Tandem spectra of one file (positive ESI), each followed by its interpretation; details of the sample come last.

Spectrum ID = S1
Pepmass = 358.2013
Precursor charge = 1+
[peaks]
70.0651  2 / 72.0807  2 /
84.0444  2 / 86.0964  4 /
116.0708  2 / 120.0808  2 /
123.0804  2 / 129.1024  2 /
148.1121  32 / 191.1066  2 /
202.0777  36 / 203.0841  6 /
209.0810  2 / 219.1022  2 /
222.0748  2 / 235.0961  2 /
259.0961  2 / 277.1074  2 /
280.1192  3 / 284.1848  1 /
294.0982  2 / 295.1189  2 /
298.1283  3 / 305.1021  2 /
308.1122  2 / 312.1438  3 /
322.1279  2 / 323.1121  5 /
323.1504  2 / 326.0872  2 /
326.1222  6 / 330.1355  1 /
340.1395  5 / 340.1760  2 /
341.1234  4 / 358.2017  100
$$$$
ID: Tentative composition C21H28NO4+. The call may need more than this one scan. tR 3.8 min.

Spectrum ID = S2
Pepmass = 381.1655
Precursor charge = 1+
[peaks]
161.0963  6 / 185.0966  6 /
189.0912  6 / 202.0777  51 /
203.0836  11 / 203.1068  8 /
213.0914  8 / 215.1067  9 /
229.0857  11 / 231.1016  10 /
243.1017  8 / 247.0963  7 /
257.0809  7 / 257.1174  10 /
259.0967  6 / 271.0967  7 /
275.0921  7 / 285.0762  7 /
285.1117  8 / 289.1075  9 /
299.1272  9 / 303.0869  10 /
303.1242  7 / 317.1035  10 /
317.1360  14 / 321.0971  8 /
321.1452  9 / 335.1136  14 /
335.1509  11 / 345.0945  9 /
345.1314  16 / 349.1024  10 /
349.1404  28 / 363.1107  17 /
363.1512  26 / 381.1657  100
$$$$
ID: Tentative composition C18H25N2O7+. This ion alone may not settle the call. tR 3.8 min.
Fragment ions: 161.0963 = C11H13O+; 185.0966 = C13H13O+; 189.0912 = C12H13O2+; 203.1068 = C13H15O2+; 213.0914 = C14H13O2+; 215.1067 = C14H15O2+; 229.0857 = C14H13O3+; 231.1016 = C14H15O3+; 243.1017 = C15H15O3+; 247.0963 = C14H15O4+; 257.0809 = C15H13O4+; 257.1174 = C16H17O3+; 259.0967 = C15H15O4+; 271.0967 = C16H15O4+; 275.0921 = C15H15O5+; 285.0762 = C16H13O5+ loss of C2H12N2O2; 285.1117 = C17H17O4+ loss of CH8N2O3; 289.1075 = C16H17O5+ loss of C2H8N2O2; 303.0869 = C16H15O6+ loss of C2H10N2O; 321.0971 = C16H17O7+ loss of C2H8N2; 321.1452 = C16H21N2O5+ loss of C2H4O2; 349.1404 = C17H21N2O6+ loss of CH4O; 381.1657 = C18H25N2O7+ precursor

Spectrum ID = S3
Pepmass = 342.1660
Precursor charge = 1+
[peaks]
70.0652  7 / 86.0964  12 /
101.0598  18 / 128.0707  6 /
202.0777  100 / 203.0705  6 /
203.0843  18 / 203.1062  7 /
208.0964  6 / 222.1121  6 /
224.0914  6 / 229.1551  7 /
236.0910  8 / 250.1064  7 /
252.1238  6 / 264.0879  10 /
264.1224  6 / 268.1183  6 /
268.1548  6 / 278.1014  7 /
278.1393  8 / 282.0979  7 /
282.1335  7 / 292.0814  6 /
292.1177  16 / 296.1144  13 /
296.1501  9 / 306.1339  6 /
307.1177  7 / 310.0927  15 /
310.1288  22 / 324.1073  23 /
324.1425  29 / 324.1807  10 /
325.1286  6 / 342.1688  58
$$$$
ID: Low-mass fragments fit 128.0707 C6H10NO2+, 101.0598 C5H9O2+, 86.0964 C5H12N+, 70.0652 C4H8N+. tR 3.8 min.

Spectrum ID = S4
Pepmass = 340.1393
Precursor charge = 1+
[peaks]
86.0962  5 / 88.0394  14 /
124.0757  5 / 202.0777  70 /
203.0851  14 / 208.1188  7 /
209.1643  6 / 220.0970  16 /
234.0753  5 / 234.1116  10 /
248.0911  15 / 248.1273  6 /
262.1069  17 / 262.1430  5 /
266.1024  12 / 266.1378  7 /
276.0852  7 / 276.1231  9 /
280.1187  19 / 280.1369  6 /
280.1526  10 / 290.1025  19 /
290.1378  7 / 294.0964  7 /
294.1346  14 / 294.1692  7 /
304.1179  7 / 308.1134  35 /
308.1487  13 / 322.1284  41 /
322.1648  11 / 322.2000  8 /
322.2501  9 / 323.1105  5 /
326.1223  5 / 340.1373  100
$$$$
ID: Tentative composition C16H22NO7+. tR 3.8 min.
Fragment ions: 86.0962 = C5H12N+; 88.0394 = C3H6NO2+; 124.0757 = C7H10NO+; 208.1188 = C8H18NO5+; 220.0970 = C12H14NO3+; 234.0753 = C12H12NO4+; 234.1116 = C13H16NO3+; 248.0911 = C13H14NO4+ loss of C3H8O3; 248.1273 = C14H18NO3+ loss of C2H4O4; 262.1069 = C14H16NO4+ loss of C2H6O3; 262.1430 = C15H20NO3+ loss of CH2O4; 266.1024 = C13H16NO5+ loss of C3H6O2; 266.1378 = C14H20NO4+ loss of C2H2O3; 276.1231 = C15H18NO4+ loss of CH2O2 + H2O; 280.1187 = C14H18NO5+ loss of C2H4O2; 290.1025 = C15H16NO5+ loss of CH6O2; 294.0964 = C14H16NO6+ loss of C2H6O; 304.1179 = C16H18NO5+ loss of 2 H2O; 308.1134 = C15H18NO6+ loss of CH4O; 322.1284 = C16H20NO6+ loss of H2O; 340.1373 = C16H22NO7+ precursor

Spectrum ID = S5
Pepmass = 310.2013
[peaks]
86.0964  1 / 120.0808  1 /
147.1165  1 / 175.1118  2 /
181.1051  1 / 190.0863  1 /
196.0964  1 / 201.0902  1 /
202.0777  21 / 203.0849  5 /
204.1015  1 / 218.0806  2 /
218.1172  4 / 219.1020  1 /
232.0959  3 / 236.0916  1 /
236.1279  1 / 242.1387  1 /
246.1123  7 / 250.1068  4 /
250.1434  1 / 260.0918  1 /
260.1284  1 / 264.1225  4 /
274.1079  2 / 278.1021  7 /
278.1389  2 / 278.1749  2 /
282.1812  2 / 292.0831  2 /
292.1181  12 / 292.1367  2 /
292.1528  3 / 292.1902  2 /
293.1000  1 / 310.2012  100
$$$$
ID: Low-mass fragments fit 147.1165 C11H15+, 120.0808 C8H10N+, 86.0964 C5H12N+. tR 3.8 min.

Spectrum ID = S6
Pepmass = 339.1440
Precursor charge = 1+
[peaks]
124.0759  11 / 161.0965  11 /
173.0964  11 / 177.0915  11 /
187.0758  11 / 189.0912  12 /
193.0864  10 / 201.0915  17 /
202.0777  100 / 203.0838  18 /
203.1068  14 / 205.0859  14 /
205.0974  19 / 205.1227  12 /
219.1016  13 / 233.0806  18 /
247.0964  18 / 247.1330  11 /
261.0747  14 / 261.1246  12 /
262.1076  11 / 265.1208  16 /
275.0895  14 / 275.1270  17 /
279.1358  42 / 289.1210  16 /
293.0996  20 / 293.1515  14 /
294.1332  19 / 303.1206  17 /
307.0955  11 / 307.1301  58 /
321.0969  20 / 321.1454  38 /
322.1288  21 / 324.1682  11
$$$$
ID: Composition C17H23O7+; not identified further. A better scan would help confirm this. tR 3.8 min.

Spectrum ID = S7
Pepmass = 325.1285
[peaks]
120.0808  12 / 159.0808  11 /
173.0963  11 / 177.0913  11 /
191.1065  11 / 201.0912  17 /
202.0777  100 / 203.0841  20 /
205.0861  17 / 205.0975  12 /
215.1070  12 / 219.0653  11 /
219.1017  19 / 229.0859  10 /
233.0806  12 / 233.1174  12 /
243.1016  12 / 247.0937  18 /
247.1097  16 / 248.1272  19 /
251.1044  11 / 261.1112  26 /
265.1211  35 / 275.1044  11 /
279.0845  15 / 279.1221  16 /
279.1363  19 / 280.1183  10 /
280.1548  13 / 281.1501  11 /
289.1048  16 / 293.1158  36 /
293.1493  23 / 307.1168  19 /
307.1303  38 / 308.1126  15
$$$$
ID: Neutral losses: H2O to 307.1168, CH2O2 to 279.1221, CH2O2 + H2O to 261.1112. Low-mass fragments fit 120.0808 C8H10N+. tR 3.8 min.

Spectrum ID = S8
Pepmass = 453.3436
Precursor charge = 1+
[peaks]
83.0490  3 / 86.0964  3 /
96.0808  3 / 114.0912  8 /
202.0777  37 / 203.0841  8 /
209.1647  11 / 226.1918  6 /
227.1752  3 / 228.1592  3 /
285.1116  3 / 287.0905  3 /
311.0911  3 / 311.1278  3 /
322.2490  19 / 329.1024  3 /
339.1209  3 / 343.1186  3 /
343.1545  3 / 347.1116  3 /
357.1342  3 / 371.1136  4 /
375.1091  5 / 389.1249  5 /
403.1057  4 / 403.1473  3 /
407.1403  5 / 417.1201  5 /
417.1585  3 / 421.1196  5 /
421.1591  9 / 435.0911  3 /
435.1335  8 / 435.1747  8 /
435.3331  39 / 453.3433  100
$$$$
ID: Ion C24H45N4O4+, likely [M+H]+ of C24H44N4O4; structure open. tR 3.8 min.
Ranked candidates for C24H44N4O4 [M+H]+: 0.16 O=C1CCCCCNC(=O)CCCCCNC(=O)CCCCCNC(=O)CCCCCN1; 0.84 not listed
Fragment ions: 83.0490 = C5H7O+; 86.0964 = C5H12N+; 96.0808 = C6H10N+; 114.0912 = C6H12NO+; 209.1647 = C12H21N2O+; 226.1918 = C12H24N3O+; 227.1752 = C12H23N2O2+; 228.1592 = C12H22NO3+; 322.2490 = C18H32N3O2+; 435.3331 = C24H43N4O3+ loss of H2O; 453.3433 = C24H45N4O4+ precursor

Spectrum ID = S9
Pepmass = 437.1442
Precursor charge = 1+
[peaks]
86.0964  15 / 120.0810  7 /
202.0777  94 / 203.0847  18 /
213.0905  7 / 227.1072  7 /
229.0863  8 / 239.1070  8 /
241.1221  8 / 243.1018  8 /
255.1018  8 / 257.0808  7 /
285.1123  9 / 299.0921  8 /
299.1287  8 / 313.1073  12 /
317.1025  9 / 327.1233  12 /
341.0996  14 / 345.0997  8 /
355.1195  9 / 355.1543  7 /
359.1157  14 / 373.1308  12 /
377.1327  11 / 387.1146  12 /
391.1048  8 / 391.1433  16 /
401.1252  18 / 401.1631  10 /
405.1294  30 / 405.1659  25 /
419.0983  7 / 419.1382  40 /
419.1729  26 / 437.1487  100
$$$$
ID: Low-mass fragments fit 120.0810 C8H10N+, 86.0964 C5H12N+. tR 3.8 min.

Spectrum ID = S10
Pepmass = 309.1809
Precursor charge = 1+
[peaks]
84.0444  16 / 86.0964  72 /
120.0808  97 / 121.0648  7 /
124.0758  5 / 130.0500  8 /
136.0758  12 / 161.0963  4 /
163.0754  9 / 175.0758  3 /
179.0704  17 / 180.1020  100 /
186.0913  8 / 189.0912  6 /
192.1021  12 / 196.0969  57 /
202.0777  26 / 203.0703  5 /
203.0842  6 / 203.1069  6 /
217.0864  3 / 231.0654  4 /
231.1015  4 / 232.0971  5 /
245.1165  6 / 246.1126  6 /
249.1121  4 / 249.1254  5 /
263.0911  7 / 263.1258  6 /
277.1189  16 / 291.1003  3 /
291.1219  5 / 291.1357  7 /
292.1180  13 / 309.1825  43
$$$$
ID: Ion C16H25N2O4+, likely [M+H]+ of C16H24N2O4; structure open. Likely class: Carboxylic acids and derivatives. tR 3.8 min.
Fragment ions: 84.0444 = C4H6NO+; 86.0964 = C5H12N+; 120.0808 = C8H10N+; 121.0648 = C8H9O+; 124.0758 = C7H10NO+; 130.0500 = C5H8NO3+; 136.0758 = C8H10NO+; 163.0754 = C10H11O2+; 179.0704 = C10H11O3+; 180.1020 = C10H14NO2+; 189.0912 = C12H13O2+; 192.1021 = C11H14NO2+; 196.0969 = C10H14NO3+; 203.1069 = C13H15O2+; 231.1015 = C14H15O3+ loss of C2H10N2O; 232.0971 = C13H14NO3+ loss of C3H11NO; 245.1165 = C15H17O3+ loss of CH8N2O; 246.1126 = C14H16NO3+ loss of C2H9NO; 249.1121 = C14H17O4+ loss of C2H8N2; 309.1825 = C16H25N2O4+ precursor

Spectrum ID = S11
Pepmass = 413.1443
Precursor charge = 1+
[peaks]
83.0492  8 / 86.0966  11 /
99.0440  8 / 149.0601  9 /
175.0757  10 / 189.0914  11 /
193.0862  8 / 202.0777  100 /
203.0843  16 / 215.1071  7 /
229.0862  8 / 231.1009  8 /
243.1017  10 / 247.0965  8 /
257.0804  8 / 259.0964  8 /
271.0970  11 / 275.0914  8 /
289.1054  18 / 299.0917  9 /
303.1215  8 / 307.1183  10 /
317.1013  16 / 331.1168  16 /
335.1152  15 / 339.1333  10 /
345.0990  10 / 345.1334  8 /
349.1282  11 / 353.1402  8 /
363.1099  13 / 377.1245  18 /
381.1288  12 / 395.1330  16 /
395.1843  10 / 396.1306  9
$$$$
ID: Neutral losses: H2O to 395.1330, CH2O2 + H2O to 349.1282. Low-mass fragments fit 99.0440 C5H7O2+, 86.0966 C5H12N+, 83.0492 C5H7O+. tR 3.8 min.

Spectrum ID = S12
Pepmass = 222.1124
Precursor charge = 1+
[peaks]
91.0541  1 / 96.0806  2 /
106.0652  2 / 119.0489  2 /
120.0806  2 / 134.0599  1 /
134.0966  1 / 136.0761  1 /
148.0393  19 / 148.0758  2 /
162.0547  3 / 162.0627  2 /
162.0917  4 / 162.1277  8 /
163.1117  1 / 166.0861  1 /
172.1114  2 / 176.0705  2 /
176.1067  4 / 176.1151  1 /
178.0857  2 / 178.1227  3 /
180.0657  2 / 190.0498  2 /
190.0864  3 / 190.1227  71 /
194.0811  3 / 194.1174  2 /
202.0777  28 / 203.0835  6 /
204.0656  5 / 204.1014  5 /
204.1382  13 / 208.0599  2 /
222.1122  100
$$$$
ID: Ion C12H16NO3+, likely [M+H]+ of C12H15NO3; structure open. tR 3.9 min.

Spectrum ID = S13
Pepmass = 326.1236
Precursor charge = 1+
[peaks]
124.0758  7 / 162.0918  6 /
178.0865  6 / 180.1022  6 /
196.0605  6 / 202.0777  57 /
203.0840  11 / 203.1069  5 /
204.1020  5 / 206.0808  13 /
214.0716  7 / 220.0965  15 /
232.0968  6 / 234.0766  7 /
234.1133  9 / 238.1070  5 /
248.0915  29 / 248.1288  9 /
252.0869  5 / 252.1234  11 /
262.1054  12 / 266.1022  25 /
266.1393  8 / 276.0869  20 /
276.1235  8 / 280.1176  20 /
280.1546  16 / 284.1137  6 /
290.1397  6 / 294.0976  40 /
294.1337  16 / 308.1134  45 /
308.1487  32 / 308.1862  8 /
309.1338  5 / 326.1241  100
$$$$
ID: Composition C15H20NO7+; not identified further. tR 3.9 min.
Fragment ions: 124.0758 = C7H10NO+; 162.0918 = C10H12NO+; 178.0865 = C10H12NO2+; 180.1022 = C10H14NO2+; 196.0605 = C9H10NO4+; 203.1069 = C13H15O2+; 204.1020 = C12H14NO2+; 206.0808 = C11H12NO3+; 214.0716 = C9H12NO5+; 220.0965 = C12H14NO3+; 232.0968 = C13H14NO3+ loss of C2H6O4; 234.0766 = C12H12NO4+ loss of C3H8O3; 234.1133 = C13H16NO3+ loss of C2H4O4; 238.1070 = C12H16NO4+ loss of C3H4O3; 248.0915 = C13H14NO4+ loss of C2H6O3; 248.1288 = C14H18NO3+ loss of CH2O4; 252.0869 = C12H14NO5+ loss of C3H6O2; 252.1234 = C13H18NO4+ loss of C2H2O3; 266.1022 = C13H16NO5+ loss of C2H4O2; 276.0869 = C14H14NO5+ loss of CH6O2; 280.1176 = C14H18NO5+ loss of CH2O2; 284.1137 = C13H18NO6+ loss of C2H2O; 294.0976 = C14H16NO6+ loss of CH4O; 308.1134 = C15H18NO6+ loss of H2O; 326.1241 = C15H20NO7+ precursor

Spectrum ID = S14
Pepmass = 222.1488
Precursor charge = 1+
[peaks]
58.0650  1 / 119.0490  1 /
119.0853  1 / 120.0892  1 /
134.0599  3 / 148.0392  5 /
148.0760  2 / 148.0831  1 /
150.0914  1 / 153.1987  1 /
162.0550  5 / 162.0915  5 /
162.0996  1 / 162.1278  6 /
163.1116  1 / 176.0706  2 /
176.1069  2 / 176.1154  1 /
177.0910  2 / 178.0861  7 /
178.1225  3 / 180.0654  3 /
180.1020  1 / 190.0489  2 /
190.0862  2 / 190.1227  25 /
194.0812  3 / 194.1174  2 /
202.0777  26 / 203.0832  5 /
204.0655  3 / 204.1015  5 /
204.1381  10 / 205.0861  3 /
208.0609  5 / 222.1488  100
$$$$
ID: Tentative composition C13H20NO2+. tR 3.9 min.

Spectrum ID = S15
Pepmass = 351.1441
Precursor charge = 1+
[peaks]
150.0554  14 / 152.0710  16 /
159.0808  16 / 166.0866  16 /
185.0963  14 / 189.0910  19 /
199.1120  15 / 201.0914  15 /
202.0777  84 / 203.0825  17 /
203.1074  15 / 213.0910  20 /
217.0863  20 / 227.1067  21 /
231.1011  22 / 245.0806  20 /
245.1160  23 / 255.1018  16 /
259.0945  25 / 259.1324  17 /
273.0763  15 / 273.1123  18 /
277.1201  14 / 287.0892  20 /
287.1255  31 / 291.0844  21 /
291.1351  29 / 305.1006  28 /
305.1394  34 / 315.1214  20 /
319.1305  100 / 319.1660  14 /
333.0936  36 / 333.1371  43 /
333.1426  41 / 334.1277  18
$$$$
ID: Ion C18H23O7+, likely [M+H]+ of C18H22O7; structure open. tR 3.9 min.

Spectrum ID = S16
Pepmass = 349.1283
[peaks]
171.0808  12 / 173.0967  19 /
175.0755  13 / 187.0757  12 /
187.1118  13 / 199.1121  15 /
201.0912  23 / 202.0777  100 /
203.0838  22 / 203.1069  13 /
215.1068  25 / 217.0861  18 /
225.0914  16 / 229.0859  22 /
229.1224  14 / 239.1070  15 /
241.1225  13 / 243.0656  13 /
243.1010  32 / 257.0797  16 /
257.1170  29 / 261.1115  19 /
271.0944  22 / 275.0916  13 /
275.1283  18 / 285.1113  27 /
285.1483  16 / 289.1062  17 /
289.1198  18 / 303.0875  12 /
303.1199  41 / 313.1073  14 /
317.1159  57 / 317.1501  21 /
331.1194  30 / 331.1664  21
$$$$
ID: Neutral losses: CH2O2 + H2O to 285.1113, C2H2O3 to 275.1283, C5H8O4 to 217.0861, C6H8O6 to 173.0967. tR 3.9 min.

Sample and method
Listed for the study as a whole: Synechococcus, environmental samples
Acquired on: Orbitrap Exploris 480
Material: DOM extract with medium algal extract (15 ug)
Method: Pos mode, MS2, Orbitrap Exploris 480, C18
Project: DOM Interlab Ring Trial LCMS - Lab 26
Repository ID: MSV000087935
